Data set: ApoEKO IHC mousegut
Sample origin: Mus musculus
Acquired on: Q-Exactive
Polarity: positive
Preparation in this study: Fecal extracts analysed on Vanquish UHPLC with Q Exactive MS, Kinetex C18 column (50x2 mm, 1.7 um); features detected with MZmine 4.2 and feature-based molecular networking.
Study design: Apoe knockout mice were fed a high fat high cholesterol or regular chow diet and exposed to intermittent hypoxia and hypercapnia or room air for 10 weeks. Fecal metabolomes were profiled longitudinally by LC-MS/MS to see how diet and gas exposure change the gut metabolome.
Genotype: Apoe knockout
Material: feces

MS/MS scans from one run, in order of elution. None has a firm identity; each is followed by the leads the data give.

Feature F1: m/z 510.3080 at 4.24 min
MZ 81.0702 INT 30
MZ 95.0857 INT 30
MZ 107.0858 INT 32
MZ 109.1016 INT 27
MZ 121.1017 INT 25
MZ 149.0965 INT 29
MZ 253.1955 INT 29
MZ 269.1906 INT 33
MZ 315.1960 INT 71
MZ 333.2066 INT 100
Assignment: Formula candidates: C27H44NO8+ 0.79. Assuming C27H44NO8+: fragment formulas: 333.2066 C20H29O4+, 315.1960 C20H27O3+, 269.1906 C19H25O+, 253.1955 C19H25+, 149.0965 C10H13O+, 121.1017 C9H13+, 109.1016 C8H13+, 107.0858 C8H11+, 95.0857 C7H11+, 81.0702 C6H9+.

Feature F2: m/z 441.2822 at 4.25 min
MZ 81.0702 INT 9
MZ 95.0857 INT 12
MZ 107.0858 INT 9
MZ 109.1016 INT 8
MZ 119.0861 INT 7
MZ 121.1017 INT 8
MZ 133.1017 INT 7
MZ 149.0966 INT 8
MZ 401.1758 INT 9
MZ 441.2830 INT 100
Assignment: Low-mass fragments fit 149.0966 C10H13O+, 133.1017 C10H13+, 121.1017 C9H13+, 119.0861 C9H11+, 109.1016 C8H13+, 107.0858 C8H11+, 95.0857 C7H11+, 81.0702 C6H9+.

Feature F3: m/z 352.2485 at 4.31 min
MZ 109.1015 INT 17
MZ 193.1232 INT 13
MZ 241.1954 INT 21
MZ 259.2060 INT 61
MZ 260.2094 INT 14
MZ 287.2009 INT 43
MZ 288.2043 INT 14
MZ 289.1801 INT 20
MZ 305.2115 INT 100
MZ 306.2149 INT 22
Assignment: C20H34NO4+; most likely C20H30O4 as [M+NH4]+. No structure assigned. Estimated probability 0.89.
Peak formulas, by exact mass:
109.1015 = C8H13+
193.1232 = C12H17O2+ loss of C8H17NO2
241.1954 = C18H25+ loss of C2H9NO4
259.2060 = C18H27O+ loss of C2H7NO3
287.2009 = C19H27O2+ loss of CH7NO2
289.1801 = C18H25O3+ loss of C2H9NO
305.2115 = C19H29O3+ loss of CH5NO

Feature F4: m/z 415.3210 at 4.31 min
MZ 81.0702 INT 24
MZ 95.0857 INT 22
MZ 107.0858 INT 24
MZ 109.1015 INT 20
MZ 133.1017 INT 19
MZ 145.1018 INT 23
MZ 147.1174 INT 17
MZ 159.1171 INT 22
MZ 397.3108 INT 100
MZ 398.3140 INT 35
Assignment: C27H43O3+; most likely C27H46O5 as [M+H-2H2O]+. No structure assigned. Estimated probability 0.71.
Peak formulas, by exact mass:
81.0702 = C6H9+
95.0857 = C7H11+
107.0858 = C8H11+
109.1015 = C8H13+
133.1017 = C10H13+
145.1018 = C11H13+
147.1174 = C11H15+
159.1171 = C12H15+
397.3108 = C27H41O2+ loss of H2O
Possible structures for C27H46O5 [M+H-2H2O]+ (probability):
trihydroxycholestanoic acid, CC(CCCC(C)C1CCC2C3C(O)CC4CC(O)CCC4(C)C3CC(O)C12C)C(=O)O, p=0.14
not listed, p=0.86

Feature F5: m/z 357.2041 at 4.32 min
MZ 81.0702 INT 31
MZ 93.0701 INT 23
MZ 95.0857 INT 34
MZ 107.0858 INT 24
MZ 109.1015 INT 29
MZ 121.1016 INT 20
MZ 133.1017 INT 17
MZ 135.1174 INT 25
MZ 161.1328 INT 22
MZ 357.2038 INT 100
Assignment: Low-mass fragments fit 161.1328 C12H17+, 135.1174 C10H15+, 133.1017 C10H13+, 121.1016 C9H13+, 109.1015 C8H13+, 107.0858 C8H11+, 95.0857 C7H11+, 93.0701 C7H9+, 81.0702 C6H9+.

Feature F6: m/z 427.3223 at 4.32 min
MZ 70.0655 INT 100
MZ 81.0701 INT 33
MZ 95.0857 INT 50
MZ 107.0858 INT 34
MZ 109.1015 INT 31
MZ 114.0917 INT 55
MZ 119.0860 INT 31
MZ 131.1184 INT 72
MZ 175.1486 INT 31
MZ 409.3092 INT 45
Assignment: Low-mass fragments fit 131.1184 C6H15N2O+, 119.0860 C9H11+, 114.0917 C6H12NO+, 109.1015 C8H13+, 107.0858 C8H11+, 95.0857 C7H11+, 81.0701 C6H9+, 70.0655 C4H8N+.

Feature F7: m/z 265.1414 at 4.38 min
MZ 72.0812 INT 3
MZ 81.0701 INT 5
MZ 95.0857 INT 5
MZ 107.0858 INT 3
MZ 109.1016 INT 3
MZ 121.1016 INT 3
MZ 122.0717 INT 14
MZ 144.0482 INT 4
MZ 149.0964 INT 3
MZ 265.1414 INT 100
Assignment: Formula candidates: C11H17N6O2+ 0.20. Low-mass fragments fit 122.0717 C6H8N3+, 121.1016 C9H13+, 109.1016 C8H13+, 107.0858 C8H11+, 95.0857 C7H11+, 81.0701 C6H9+, 72.0812 C4H10N+.

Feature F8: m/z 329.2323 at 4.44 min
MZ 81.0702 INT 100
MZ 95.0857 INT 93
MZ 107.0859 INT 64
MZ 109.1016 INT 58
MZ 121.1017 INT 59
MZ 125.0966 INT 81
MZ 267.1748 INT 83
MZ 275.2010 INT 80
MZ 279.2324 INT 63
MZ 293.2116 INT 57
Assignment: Tentatively the lipid FA 18:2;O3 (C18H32O5, [M+H]+). Estimated probability 0.63.
Peak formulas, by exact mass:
81.0702 = C6H9+
95.0857 = C7H11+
107.0859 = C8H11+
109.1016 = C8H13+
121.1017 = C9H13+
125.0966 = C8H13O+
275.2010 = C18H27O2+ loss of 3 H2O
293.2116 = C18H29O3+ loss of 2 H2O

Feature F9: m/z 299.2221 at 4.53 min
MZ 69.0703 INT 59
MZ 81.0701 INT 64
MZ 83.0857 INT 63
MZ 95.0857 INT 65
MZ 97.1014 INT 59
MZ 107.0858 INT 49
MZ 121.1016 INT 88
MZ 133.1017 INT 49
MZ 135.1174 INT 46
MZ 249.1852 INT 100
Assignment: Tentatively the lipid FA 16:2;O2 methyl ester (C17H30O4, [M+H]+). Estimated probability 0.52.
Peak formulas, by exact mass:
69.0703 = C5H9+
81.0701 = C6H9+
83.0857 = C6H11+
95.0857 = C7H11+
97.1014 = C7H13+
107.0858 = C8H11+ loss of C9H20O4
121.1016 = C9H13+ loss of C8H18O4
133.1017 = C10H13+ loss of C7H18O4
135.1174 = C10H15+ loss of C7H16O4
249.1852 = C16H25O2+ loss of CH6O2

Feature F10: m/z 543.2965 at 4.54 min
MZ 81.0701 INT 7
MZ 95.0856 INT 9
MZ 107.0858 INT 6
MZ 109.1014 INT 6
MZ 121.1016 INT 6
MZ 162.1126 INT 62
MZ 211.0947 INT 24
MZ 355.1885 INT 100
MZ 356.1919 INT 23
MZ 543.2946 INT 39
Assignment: Low-mass fragments fit 121.1016 C9H13+, 109.1014 C8H13+, 107.0858 C8H11+, 95.0856 C7H11+, 81.0701 C6H9+.

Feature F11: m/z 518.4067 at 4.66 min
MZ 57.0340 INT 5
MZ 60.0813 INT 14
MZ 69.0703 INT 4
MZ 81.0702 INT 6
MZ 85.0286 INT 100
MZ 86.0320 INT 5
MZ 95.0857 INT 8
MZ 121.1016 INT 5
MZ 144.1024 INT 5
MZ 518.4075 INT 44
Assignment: Formula candidates: C28H56NO7+ 0.70. Assuming C28H56NO7+: fragment formulas: 121.1016 C9H13+, 95.0857 C7H11+, 85.0286 C4H5O2+, 81.0702 C6H9+, 69.0703 C5H9+, 57.0340 C3H5O+.

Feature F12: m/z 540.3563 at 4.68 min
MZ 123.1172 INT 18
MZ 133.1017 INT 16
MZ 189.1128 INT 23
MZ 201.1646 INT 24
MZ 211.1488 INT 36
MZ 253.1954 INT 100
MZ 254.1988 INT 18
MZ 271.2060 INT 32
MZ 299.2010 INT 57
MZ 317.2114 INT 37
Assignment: Low-mass fragments fit 133.1017 C10H13+, 123.1172 C9H15+.

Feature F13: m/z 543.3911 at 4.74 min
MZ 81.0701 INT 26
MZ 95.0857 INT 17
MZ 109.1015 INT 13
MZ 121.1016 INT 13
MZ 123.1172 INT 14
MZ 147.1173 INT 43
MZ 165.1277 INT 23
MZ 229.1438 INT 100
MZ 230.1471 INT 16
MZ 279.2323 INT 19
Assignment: C30H55O8+; most likely C30H54O8 as [M+H]+. No structure assigned. Estimated probability 0.77.
Peak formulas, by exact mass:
81.0701 = C6H9+
95.0857 = C7H11+
109.1015 = C8H13+
121.1016 = C9H13+
123.1172 = C9H15+
147.1173 = C11H15+
165.1277 = C11H17O+
229.1438 = C12H21O4+
279.2323 = C18H31O2+

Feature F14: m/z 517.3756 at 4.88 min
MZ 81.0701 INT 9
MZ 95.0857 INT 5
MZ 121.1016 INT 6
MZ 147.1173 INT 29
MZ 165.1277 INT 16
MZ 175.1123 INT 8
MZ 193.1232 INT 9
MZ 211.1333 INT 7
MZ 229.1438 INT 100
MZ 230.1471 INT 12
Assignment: Ion formula probably C28H53O8+. Estimated probability 0.82.
Peak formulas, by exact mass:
81.0701 = C6H9+
95.0857 = C7H11+
121.1016 = C9H13+
147.1173 = C11H15+
165.1277 = C11H17O+
175.1123 = C12H15O+
193.1232 = C12H17O2+
211.1333 = C12H19O3+
229.1438 = C12H21O4+

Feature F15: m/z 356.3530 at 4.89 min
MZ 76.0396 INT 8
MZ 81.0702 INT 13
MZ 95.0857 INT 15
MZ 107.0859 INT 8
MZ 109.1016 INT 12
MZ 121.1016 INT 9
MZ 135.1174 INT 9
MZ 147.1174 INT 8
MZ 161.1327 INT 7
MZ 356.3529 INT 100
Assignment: Ion formula probably C22H46NO2+. Estimated probability 0.78.
Peak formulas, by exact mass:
76.0396 = C2H6NO2+
81.0702 = C6H9+
95.0857 = C7H11+
107.0859 = C8H11+
109.1016 = C8H13+
121.1016 = C9H13+
135.1174 = C10H15+
147.1174 = C11H15+
161.1327 = C12H17+ loss of C10H29NO2
356.3529 = C22H46NO2+ (precursor)

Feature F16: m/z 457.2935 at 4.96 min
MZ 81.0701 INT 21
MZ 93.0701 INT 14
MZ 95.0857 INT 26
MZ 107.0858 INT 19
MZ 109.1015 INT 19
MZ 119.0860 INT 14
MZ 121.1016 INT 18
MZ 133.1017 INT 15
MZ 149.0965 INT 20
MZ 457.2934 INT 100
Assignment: Ion formula probably C28H41O5+. A better scan would help confirm this. Estimated probability 0.85.
Peak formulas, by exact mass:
81.0701 = C6H9+
93.0701 = C7H9+
95.0857 = C7H11+
107.0858 = C8H11+
109.1015 = C8H13+
119.0860 = C9H11+
121.1016 = C9H13+
133.1017 = C10H13+
149.0965 = C10H13O+
457.2934 = C28H41O5+ (precursor)

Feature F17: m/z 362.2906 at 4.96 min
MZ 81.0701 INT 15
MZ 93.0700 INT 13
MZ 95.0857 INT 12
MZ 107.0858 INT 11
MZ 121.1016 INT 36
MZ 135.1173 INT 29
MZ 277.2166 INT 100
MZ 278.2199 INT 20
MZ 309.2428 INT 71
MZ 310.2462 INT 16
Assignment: Tentatively the lipid FA 18:1;O3 methyl ester (C19H36O5, [M+NH4]+). Estimated probability 0.68.
Peak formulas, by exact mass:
81.0701 = C6H9+
93.0700 = C7H9+
95.0857 = C7H11+
107.0858 = C8H11+
121.1016 = C9H13+
135.1173 = C10H15+
277.2166 = C18H29O2+ loss of CH11NO3
309.2428 = C19H33O3+ loss of 2 H2O + NH3

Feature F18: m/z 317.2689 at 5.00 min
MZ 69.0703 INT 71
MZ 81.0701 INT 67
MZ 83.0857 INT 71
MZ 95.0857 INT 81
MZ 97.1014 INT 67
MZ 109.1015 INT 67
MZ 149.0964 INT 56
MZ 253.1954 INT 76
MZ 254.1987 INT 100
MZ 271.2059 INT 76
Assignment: Ion formula C18H37O4+; adduct and structure open. Likely class: Fatty Acyls. Estimated probability 1.00.
Peak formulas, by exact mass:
69.0703 = C5H9+
81.0701 = C6H9+
83.0857 = C6H11+
95.0857 = C7H11+
97.1014 = C7H13+
109.1015 = C8H13+
149.0964 = C10H13O+ loss of C8H24O3

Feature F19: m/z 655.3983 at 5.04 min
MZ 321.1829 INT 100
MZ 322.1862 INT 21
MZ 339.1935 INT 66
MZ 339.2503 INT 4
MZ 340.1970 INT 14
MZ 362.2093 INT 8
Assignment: Ion formula probably C40H56NaO6+. Estimated probability 0.75.
Peak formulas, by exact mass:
321.1829 = C20H26NaO2+
339.1935 = C20H28NaO3+
339.2503 = C18H36NaO4+

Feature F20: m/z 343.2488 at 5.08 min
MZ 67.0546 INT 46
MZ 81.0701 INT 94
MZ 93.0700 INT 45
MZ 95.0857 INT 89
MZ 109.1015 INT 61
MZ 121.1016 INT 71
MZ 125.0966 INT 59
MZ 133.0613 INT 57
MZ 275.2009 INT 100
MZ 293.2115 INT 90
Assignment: C19H35O5+; most likely C19H34O5 as [M+H]+. No structure assigned. Estimated probability 0.88.
Peak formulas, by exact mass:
67.0546 = C5H7+
81.0701 = C6H9+
93.0700 = C7H9+
95.0857 = C7H11+
109.1015 = C8H13+
121.1016 = C9H13+
125.0966 = C8H13O+
275.2009 = C18H27O2+ loss of CH8O3
293.2115 = C18H29O3+ loss of CH6O2
Possible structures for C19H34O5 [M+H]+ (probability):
13-Hydroxy-9-methoxy-10-oxo-11-octadecenoic acid, CCCCCC(O)C=CC(=O)C(CCCCCCCC(=O)O)OC, p=0.09
not listed, p=0.91

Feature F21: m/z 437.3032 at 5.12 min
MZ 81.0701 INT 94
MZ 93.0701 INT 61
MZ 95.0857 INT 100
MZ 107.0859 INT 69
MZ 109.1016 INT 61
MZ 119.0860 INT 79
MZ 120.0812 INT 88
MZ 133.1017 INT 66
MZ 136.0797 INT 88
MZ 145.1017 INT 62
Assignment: Formula candidates: C24H41N2O5+ 0.75. The first would be C24H40N2O5 as [M+H]+. Assuming C24H41N2O5+: fragment formulas: 145.1017 C11H13+, 133.1017 C10H13+, 120.0812 C8H10N+, 119.0860 C9H11+, 109.1016 C8H13+, 107.0859 C8H11+, 95.0857 C7H11+, 93.0701 C7H9+, 81.0701 C6H9+.

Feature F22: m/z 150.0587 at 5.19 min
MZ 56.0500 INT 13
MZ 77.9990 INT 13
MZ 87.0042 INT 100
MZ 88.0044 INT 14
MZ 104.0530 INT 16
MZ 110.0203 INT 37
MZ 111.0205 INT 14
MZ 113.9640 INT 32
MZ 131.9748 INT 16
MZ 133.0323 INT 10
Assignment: Ion formula C5H12NO2S+; adduct and structure open. Some main peaks are unassigned, so the spectrum may be mixed.

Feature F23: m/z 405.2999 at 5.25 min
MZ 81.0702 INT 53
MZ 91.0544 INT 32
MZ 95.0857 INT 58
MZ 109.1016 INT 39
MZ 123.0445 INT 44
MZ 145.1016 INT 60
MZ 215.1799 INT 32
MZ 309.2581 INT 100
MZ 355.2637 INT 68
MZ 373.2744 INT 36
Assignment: [M+H]+ of C25H40O4; a weak lead is methyl (3alpha)-3-hydroxy-12-oxocholan-24-oate, COC(=O)CCC(C)C1CCC2C3CCC4CC(O)CCC4(C)C3CC(=O)C12C or something close to it. Likely class: Steroids and steroid derivatives. Estimated probability 0.67.
Peak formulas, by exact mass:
81.0702 = C6H9+
91.0544 = C7H7+
95.0857 = C7H11+
109.1016 = C8H13+
123.0445 = C7H7O2+
145.1016 = C11H13+
215.1799 = C16H23+ loss of C9H18O4
309.2581 = C23H33+ loss of C2H8O4
355.2637 = C24H35O2+ loss of CH6O2
373.2744 = C24H37O3+ loss of CH4O

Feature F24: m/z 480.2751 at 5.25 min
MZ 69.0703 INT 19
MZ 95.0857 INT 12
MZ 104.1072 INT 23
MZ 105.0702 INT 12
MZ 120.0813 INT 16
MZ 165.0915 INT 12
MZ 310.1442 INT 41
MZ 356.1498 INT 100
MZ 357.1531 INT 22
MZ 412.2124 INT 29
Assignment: Mass differences fit C5H8 to 412.2124. Low-mass fragments fit 120.0813 C8H10N+, 105.0702 C8H9+, 104.1072 C5H14NO+, 95.0857 C7H11+, 69.0703 C5H9+.

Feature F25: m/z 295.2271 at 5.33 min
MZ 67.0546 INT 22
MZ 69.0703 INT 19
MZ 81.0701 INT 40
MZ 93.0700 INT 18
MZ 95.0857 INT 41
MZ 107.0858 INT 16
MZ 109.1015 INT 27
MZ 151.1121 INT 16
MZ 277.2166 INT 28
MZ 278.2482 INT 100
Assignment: Ion formula C18H31O3+; adduct and structure open. Estimated probability 1.00.
Peak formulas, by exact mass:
67.0546 = C5H7+
69.0703 = C5H9+
81.0701 = C6H9+
93.0700 = C7H9+
95.0857 = C7H11+
107.0858 = C8H11+ loss of C10H20O3
109.1015 = C8H13+ loss of C10H18O3
151.1121 = C10H15O+ loss of C8H16O2
277.2166 = C18H29O2+ loss of H2O

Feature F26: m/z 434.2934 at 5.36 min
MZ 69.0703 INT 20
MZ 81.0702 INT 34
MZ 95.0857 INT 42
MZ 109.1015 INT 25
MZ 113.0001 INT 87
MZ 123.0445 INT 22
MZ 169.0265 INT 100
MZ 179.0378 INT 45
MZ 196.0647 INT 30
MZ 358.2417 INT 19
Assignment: Ion formula C22H44NO5S+; adduct and structure open. Likely class: Carboxylic acids and derivatives. Estimated probability 0.93.
Peak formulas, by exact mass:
69.0703 = C5H9+
81.0702 = C6H9+
95.0857 = C7H11+
109.1015 = C8H13+
123.0445 = C7H7O2+
179.0378 = C6H11O4S+
196.0647 = C6H14NO4S+
358.2417 = C19H36NO3S+ loss of C3H8O2

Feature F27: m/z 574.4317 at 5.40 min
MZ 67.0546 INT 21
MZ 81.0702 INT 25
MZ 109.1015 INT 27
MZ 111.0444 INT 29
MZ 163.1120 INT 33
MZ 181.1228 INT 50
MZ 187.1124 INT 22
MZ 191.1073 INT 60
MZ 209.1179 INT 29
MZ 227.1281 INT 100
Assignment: Formula candidates: C31H60NO8+ 0.64. Assuming C31H60NO8+: fragment formulas: 227.1281 C12H19O4+, 209.1179 C12H17O3+, 191.1073 C12H15O2+, 187.1124 C13H15O+, 181.1228 C11H17O2+, 163.1120 C11H15O+, 111.0444 C6H7O2+, 109.1015 C8H13+, 81.0702 C6H9+, 67.0546 C5H7+.

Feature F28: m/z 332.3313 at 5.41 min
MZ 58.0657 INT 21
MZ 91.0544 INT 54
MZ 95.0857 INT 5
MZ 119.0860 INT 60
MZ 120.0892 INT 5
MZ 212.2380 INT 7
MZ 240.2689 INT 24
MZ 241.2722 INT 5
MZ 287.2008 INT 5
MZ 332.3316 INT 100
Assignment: Ion formula probably C23H42N+. Estimated probability 0.79.
Peak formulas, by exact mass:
58.0657 = C3H8N+
91.0544 = C7H7+
95.0857 = C7H11+
119.0860 = C9H11+
212.2380 = C14H30N+ loss of C9H12
240.2689 = C16H34N+ loss of C7H8
332.3316 = C23H42N+ (precursor)
Possible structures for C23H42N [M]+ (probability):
dodecyl-[(4-ethylphenyl)methyl]-dimethylazanium, CCCCCCCCCCCC[N+](C)(C)Cc1ccc(CC)cc1, p=0.27
Benzyl-dimethyl-tetradecylammonium, CCCCCCCCCCCCCC[N+](C)(C)Cc1ccccc1, p=0.08
dodecyl-dimethyl-(1-phenylpropan-2-yl)azanium, CCCCCCCCCCCC[N+](C)(C)C(C)Cc1ccccc1, p=0.06
not listed, p=0.59

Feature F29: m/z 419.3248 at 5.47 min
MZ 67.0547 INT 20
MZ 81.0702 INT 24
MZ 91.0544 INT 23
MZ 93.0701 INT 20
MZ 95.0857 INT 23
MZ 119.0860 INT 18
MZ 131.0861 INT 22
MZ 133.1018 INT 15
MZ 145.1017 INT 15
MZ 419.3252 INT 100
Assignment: Low-mass fragments fit 145.1017 C11H13+, 133.1018 C10H13+, 131.0861 C10H11+, 119.0860 C9H11+, 95.0857 C7H11+, 93.0701 C7H9+, 91.0544 C7H7+, 81.0702 C6H9+, 67.0547 C5H7+.

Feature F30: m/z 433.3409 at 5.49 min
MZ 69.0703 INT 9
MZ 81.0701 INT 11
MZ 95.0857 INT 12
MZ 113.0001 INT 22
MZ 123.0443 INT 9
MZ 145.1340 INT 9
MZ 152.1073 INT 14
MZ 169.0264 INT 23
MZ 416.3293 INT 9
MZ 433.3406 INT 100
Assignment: Low-mass fragments fit 145.1340 C7H17N2O+, 95.0857 C7H11+, 81.0701 C6H9+, 69.0703 C5H9+.

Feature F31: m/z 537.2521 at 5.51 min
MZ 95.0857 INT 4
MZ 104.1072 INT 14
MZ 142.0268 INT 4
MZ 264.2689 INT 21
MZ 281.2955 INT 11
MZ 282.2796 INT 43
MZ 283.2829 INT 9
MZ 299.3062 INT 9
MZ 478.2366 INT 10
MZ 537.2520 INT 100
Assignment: Low-mass fragments fit 104.1072 C5H14NO+, 95.0857 C7H11+.

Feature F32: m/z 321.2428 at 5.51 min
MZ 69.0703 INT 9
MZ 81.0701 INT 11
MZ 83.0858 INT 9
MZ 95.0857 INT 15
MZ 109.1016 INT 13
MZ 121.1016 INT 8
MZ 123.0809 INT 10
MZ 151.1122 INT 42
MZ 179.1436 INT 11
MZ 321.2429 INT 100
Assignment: Low-mass fragments fit 151.1122 C10H15O+, 123.0809 C8H11O+, 121.1016 C9H13+, 109.1016 C8H13+, 95.0857 C7H11+, 83.0858 C6H11+, 81.0701 C6H9+, 69.0703 C5H9+.

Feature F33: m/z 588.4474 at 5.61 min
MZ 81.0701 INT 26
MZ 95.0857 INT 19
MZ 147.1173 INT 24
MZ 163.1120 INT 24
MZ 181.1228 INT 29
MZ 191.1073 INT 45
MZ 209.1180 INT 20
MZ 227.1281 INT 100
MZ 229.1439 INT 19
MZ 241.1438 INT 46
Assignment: Formula candidates: C32H62NO8+ 0.77. The first would be C32H58O8 as [M+NH4]+. Assuming C32H62NO8+: fragments: 241.1438 C13H21O4+, 229.1439 C12H21O4+, 227.1281 C12H19O4+, 209.1180 C12H17O3+, 191.1073 C12H15O2+, 181.1228 C11H17O2+, 163.1120 C11H15O+, 147.1173 C11H15+, 95.0857 C7H11+, 81.0701 C6H9+.

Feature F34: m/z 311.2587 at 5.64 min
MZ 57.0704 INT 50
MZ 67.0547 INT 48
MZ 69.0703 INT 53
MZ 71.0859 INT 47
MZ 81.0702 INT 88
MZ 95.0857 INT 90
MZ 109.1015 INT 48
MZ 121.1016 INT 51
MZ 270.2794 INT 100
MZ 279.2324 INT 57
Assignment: Mass differences fit CH4O to 279.2324. Low-mass fragments fit 121.1016 C9H13+, 109.1015 C8H13+, 95.0857 C7H11+, 81.0702 C6H9+, 71.0859 C5H11+, 69.0703 C5H9+, 67.0547 C5H7+, 57.0704 C4H9+.
